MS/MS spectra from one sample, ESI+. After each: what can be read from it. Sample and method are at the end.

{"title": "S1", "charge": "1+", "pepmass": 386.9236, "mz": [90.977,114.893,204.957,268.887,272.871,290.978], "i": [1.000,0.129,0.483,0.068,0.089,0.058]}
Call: Reads as inorganic or metal-containing ion. Retention time: 0.6 min.

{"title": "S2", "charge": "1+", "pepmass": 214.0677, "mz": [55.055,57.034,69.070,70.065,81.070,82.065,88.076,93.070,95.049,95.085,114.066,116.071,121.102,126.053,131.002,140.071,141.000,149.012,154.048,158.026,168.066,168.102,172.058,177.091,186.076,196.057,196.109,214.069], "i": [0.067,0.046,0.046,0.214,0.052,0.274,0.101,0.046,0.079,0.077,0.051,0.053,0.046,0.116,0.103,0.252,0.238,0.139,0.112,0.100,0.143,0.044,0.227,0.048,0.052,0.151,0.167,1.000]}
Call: Best ion formula, uncertain: C7H13NNaO5+. Retention time: 0.8 min.
Peaks:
- 55.055: C4H7+
- 57.034: C3H5O+
- 69.070: C5H9+
- 70.065: C4H8N+
- 81.070: C6H9+
- 82.065: C5H8N+
- 88.076: C4H10NO+
- 93.070: C7H9+
- 95.049: C6H7O+
- 116.071: C5H10NO2+ (C2H3NaO3 lost)
- 126.053: C4H9NNaO2+ (C3H4O3 lost)
- 140.071: C7H10NO2+ (H3NaO3 lost)
- 154.048: C5H9NNaO3+ (C2H4O2 lost)
- 172.058: C5H11NNaO4+ (C2H2O lost)
- 196.057: C7H11NNaO4+ (H2O lost)
- 214.069: C7H13NNaO5+ (precursor)

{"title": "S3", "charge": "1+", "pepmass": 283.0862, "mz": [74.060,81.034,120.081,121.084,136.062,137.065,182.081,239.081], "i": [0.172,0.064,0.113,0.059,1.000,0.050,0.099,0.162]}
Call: Small ions: 120.081 C8H10N+, 81.034 C5H5O+, 74.060 C3H8NO+. Retention time: 2.2 min.

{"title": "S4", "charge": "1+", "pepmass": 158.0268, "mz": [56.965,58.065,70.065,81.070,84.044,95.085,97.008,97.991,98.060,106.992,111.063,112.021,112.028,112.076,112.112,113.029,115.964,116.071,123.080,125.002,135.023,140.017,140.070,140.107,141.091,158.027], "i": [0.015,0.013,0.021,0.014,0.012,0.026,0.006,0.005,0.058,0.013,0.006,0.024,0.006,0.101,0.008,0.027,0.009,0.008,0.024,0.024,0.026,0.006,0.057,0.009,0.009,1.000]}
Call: Best ion formula, uncertain: C6H8NO2S+. Retention time: 2.4 min.

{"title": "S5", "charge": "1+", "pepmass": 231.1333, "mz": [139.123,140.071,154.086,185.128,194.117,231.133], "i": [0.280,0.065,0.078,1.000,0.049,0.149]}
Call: [M+H]+ of C10H18N2O4; best candidate, uncertain: CC(C)C(NN1CCCC1C(=O)O)C(=O)O. Likely class: Carboxylic acids and derivatives. Retention time: 2.4 min.
Peaks:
- 139.123: C8H15N2+ (C2H4O4 lost)
- 140.071: C7H10NO2+ (C3H9NO2 lost)
- 154.086: C8H12NO2+ (C2H7NO2 lost)
- 185.128: C9H17N2O2+ (CH2O2 lost)
- 231.133: C10H19N2O4+ (precursor)
Structure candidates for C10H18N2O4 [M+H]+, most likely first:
- CC(C)C(NN1CCCC1C(=O)O)C(=O)O: 0.65
- 2-(1-carboxybutyldiazenyl)pentanoic acid, CCCC(N=NC(CCC)C(=O)O)C(=O)O: 0.06
- none of these: 0.29

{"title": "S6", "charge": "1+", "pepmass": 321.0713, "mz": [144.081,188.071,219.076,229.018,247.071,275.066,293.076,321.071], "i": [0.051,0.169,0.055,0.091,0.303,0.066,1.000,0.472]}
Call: Candidate ion formulas, none certain: C14H13N2O7+ (79% of fragment height). Top candidate: [M+H]+ of C14H12N2O7. If C14H13N2O7+: peaks explained: 293.076 C13H13N2O6+, 275.066 C13H11N2O5+, 247.071 C12H11N2O4+, 219.076 C11H11N2O3+, 188.071 C11H10NO2+, 144.081 C10H10N+. Losses from the precursor: CO to 293.076, C2H2O3 to 247.071. Retention time: 2.4 min.

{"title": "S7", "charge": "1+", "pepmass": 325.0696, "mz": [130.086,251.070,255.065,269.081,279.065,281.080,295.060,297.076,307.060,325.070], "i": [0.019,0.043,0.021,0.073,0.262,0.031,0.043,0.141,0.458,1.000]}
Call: The ion is C18H13O6+. This scan alone may not settle the call. Retention time: 2.5 min.
Peaks:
- 251.070: C16H11O3+ (C2H2O3 lost)
- 255.065: C15H11O4+ (C3H2O2 lost)
- 269.081: C16H13O4+ (C2O2 lost)
- 279.065: C17H11O4+ (CH2O2 lost)
- 281.080: C17H13O4+ (CO2 lost)
- 295.060: C17H11O5+ (CH2O lost)
- 297.076: C17H13O5+ (CO lost)
- 307.060: C18H11O5+ (H2O lost)
- 325.070: C18H13O6+ (precursor)

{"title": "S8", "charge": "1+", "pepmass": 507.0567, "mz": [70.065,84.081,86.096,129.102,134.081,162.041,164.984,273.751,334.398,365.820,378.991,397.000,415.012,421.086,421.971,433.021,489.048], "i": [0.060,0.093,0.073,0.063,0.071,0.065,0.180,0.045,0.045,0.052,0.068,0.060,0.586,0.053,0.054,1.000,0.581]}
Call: Candidate ion formulas, none certain: C14H14F2N8O9P+ (87% of fragment height); C15H14ClF2N8O8+ (87% of fragment height). Losses from the precursor: H2O to 489.048. Small ions: 134.081 C5H12NO3+, 129.102 C6H13N2O+, 86.096 C5H12N+, 84.081 C5H10N+, 70.065 C4H8N+. Retention time: 2.5 min.

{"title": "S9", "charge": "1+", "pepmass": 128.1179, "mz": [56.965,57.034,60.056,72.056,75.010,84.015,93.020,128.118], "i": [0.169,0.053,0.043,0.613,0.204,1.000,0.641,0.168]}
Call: Losses from the precursor: C4H8 to 72.056. Small ions: 72.056 C2H6N3+, 57.034 C3H5O+. Retention time: 2.5 min.

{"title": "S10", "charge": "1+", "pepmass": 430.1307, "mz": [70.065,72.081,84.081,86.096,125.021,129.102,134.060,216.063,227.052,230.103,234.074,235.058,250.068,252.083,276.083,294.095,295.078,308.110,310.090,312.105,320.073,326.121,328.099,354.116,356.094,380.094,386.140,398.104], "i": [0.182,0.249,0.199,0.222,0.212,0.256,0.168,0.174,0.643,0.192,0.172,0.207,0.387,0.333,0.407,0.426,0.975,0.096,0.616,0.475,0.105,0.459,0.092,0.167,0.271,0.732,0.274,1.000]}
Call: C16H25NNaO11+; most likely C16H25NO11 as [M+Na]+. No structure assigned. Retention time: 2.6 min.
Peaks:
- 70.065: C4H8N+
- 72.081: C4H10N+
- 84.081: C5H10N+
- 86.096: C5H12N+
- 125.021: C4H6NaO3+
- 134.060: C8H8NO+
- 216.063: C10H11NNaO3+
- 227.052: C8H12NaO6+
- 230.103: C10H16NO5+
- 234.074: C10H13NNaO4+
- 235.058: C10H12NaO5+
- 250.068: C10H13NNaO5+
- 252.083: C10H15NNaO5+
- 276.083: C12H15NNaO5+
- 294.095: C12H17NNaO6+
- 295.078: C12H16NaO7+
- 308.110: C13H19NNaO6+
- 310.090: C12H17NNaO7+
- 312.105: C12H19NNaO7+
- 326.121: C13H21NNaO7+
- 354.116: C14H21NNaO8+ (C2H4O3 lost)
- 356.094: C13H19NNaO9+ (C3H6O2 lost)
- 398.104: C15H21NNaO10+ (CH4O lost)
Structure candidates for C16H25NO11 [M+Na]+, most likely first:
- COC1(C(=O)O)CC(O)C(NC(C)=O)C(C(OC(C)=O)C(O)COC(C)=O)O1 (in silico): 0.06
- COC1(C(=O)O)CC(OC(C)=O)C(NC(C)=O)C(C(O)C(O)COC(C)=O)O1: 0.05
- none of these: 0.89

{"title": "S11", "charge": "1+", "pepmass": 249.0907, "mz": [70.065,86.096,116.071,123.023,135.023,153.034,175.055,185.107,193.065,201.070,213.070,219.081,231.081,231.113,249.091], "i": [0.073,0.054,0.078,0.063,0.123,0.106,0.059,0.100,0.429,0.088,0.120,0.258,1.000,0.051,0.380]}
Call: Candidate ion formulas, none certain: C17H13O2+ (66% of fragment height). If C17H13O2+: fragments: 231.081 C17H11O+, 219.081 C16H11O+, 213.070 C17H9+, 201.070 C16H9+, 193.065 C14H9O+. Losses from the precursor: H2O to 231.081, CH2O to 219.081, 2 H2O to 213.070. Retention time: 2.6 min.

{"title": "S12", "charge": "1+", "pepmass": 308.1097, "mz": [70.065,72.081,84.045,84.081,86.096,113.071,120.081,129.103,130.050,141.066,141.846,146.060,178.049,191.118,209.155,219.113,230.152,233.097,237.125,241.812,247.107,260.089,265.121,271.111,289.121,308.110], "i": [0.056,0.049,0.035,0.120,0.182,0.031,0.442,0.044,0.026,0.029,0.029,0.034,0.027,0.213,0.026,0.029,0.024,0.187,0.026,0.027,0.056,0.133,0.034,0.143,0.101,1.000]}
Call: C13H19NNaO6+; most likely C13H19NO6 as [M+Na]+. No structure assigned. This ion alone may not settle the call. Retention time: 2.7 min.
Peaks:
- 70.065: C4H8N+
- 72.081: C4H10N+
- 84.045: C4H6NO+
- 84.081: C5H10N+
- 86.096: C5H12N+
- 120.081: C8H10N+
- 130.050: C5H8NO3+
- 146.060: C9H8NO+
- 178.049: C9H8NO3+
- 260.089: C12H15NNaO4+ (CH4O2 lost)
- 308.110: C13H19NNaO6+ (precursor)

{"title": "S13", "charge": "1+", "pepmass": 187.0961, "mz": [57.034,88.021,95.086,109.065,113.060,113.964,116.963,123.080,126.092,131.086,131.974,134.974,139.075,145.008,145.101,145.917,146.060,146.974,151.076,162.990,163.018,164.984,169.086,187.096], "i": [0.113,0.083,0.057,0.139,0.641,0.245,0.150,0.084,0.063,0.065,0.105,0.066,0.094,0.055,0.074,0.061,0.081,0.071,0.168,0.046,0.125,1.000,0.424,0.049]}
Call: C9H15O4+; most likely C9H14O4 as [M+H]+. No structure assigned. Retention time: 2.7 min.

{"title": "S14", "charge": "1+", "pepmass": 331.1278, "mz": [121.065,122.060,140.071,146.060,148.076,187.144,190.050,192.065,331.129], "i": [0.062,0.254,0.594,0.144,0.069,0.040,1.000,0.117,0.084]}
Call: Best ion formula, uncertain: C17H19N2O5+. Retention time: 2.9 min.
Peaks:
- 121.065: C8H9O+
- 122.060: C7H8NO+
- 140.071: C7H10NO2+
- 146.060: C9H8NO+
- 148.076: C9H10NO+
- 190.050: C10H8NO3+
- 192.065: C10H10NO3+
- 331.129: C17H19N2O5+ (precursor)

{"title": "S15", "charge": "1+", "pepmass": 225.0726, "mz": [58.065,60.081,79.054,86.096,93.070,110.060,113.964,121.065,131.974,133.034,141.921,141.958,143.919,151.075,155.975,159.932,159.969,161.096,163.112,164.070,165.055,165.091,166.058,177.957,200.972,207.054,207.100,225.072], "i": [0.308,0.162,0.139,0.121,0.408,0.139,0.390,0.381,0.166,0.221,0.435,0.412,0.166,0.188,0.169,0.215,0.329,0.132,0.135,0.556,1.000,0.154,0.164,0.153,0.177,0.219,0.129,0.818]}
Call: Small ions: 93.070 C7H9+, 79.054 C6H7+. Retention time: 3.0 min.

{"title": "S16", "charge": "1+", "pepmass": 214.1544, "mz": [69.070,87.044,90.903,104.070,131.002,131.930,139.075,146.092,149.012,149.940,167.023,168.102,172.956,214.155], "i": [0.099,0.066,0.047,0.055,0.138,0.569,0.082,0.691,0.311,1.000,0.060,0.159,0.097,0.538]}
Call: Best ion formula, uncertain: C10H20N3O2+. This ion alone may not settle the call. Some main peaks are unassigned, so the spectrum may be mixed. Retention time: 3.0 min.

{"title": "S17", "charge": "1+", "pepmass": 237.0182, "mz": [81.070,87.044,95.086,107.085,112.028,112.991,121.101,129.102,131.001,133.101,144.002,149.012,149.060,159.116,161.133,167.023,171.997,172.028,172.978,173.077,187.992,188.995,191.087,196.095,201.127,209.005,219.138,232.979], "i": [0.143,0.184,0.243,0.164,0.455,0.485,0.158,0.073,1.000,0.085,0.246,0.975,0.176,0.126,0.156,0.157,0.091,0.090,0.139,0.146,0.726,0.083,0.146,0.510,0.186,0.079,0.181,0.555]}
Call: Small ions: 87.044 C4H7O2+. Retention time: 3.0 min.

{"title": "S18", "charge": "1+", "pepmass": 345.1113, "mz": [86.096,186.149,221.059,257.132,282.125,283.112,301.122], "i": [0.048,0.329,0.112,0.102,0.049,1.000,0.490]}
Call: Best ion formula, uncertain: C22H17O4+. Retention time: 3.0 min.
Peaks:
- 221.059: C15H9O2+
- 257.132: C20H17+ (C2O4 lost)
- 283.112: C21H15O+ (CH2O3 lost)
- 301.122: C21H17O2+ (CO2 lost)

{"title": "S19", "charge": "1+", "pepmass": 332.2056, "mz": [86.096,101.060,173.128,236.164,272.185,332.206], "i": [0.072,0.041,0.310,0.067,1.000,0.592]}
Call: C16H30NO6+; most likely C16H29NO6 as [M+H]+. No structure assigned. Retention time: 3.1 min.
Peaks:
- 86.096: C5H12N+
- 101.060: C5H9O2+
- 236.164: C14H22NO2+ (C2H8O4 lost)
- 272.185: C14H26NO4+ (C2H4O2 lost)
- 332.206: C16H30NO6+ (precursor)

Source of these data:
Organism: Gorilla gorilla
Mass spectrometer: Q Exactive
Preparation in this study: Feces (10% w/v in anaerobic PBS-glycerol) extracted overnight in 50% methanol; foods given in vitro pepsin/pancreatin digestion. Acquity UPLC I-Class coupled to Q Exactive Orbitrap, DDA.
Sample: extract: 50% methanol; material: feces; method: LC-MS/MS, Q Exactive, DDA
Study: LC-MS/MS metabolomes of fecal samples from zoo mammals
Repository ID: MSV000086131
